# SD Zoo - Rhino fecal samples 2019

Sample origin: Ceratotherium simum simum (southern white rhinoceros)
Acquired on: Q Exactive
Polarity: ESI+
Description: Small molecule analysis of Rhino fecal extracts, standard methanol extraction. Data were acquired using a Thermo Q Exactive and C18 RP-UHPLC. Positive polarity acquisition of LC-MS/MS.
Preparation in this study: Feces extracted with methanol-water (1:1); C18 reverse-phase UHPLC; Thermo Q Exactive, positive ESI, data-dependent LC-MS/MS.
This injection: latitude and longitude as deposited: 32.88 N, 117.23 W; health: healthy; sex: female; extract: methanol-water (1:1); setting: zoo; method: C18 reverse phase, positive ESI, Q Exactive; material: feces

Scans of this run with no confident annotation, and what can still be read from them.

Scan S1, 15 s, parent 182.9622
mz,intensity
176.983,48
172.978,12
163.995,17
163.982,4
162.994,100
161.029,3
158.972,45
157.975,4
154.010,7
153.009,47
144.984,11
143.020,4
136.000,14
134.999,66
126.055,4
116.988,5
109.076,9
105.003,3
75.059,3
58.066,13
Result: No formula scored well. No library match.

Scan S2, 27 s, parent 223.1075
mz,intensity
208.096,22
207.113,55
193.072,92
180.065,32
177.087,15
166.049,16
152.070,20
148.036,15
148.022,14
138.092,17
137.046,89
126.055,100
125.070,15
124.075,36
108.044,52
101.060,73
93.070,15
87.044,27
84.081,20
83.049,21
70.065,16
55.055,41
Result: Best ion formula, uncertain: C11H15N2O3+.
Fragment ions: 180.065 C9H10NO3+; 166.049 C8H8NO3+; 152.070 C8H10NO2+; 138.092 C8H12NO+; 126.055 C6H8NO2+; 125.070 C6H9N2O+; 124.075 C7H10NO+; 108.044 C6H6NO+; 101.060 C5H9O2+; 93.070 C7H9+; 87.044 C4H7O2+; 84.081 C5H10N+; 83.049 C5H7O+; 70.065 C4H8N+; 55.055 C4H7+

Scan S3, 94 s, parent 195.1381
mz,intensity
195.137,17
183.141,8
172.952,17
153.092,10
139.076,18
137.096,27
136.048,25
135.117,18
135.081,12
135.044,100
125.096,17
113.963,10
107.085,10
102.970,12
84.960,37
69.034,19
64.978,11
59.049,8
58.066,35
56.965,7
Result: Likely formula C12H18O2 ([M+H]+, ion C12H19O2+).

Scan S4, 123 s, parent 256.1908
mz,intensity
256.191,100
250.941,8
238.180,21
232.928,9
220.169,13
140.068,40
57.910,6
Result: Best ion formula, uncertain: C14H26NO3+.

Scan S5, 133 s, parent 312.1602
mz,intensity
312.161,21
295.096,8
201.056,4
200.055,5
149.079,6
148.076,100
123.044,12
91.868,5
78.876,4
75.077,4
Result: Fragments with one fitting formula: 123.044 C7H7O2+. Ranked ion formulas (unconfirmed): C19H22NO3+ (46% of fragment height). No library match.

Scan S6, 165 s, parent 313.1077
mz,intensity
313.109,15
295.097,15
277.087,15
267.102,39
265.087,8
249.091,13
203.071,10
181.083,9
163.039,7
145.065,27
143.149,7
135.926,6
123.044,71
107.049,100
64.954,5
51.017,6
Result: Likely formula C18H16O5 ([M+H]+, ion C18H17O5+).
Fragment ions: 313.109 precursor; 295.097 C18H15O4+; 277.087 C18H13O3+; 267.102 C17H15O3+; 249.091 C17H13O2+; 203.071 C12H11O3+; 163.039 C9H7O3+; 145.065 C10H9O+; 123.044 C7H7O2+; 107.049 C7H7O+

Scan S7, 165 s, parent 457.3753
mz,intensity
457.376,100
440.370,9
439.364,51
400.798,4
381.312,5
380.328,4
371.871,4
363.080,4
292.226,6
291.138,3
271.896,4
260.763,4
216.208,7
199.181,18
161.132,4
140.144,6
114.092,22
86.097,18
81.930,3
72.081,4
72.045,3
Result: Mass differences fit H2O to 439.364. Ranked ion formulas (unconfirmed): C24H49N4O4+ (62% of fragment height). The first would be C24H48N4O4 as [M+H]+. Assuming C24H49N4O4+: assigned ions: 439.364 C24H47N4O3+, 381.312 C22H41N2O3+, 380.328 C22H42N3O2+, 216.208 C11H26N3O+, 199.181 C11H23N2O+, 161.132 C12H17+, 140.144 C9H18N+, 114.092 C6H12NO+, 86.097 C5H12N+, 72.081 C4H10N+, 72.045 C3H6NO+. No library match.

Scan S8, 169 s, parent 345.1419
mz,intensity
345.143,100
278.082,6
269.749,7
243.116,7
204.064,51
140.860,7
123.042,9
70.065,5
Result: Best ion formula, uncertain: C16H22N2NaO5+.
Fragment ions: 345.143 precursor; 204.064 C9H11NNaO3+; 123.042 C5H8NaO2+; 70.065 C4H8N+
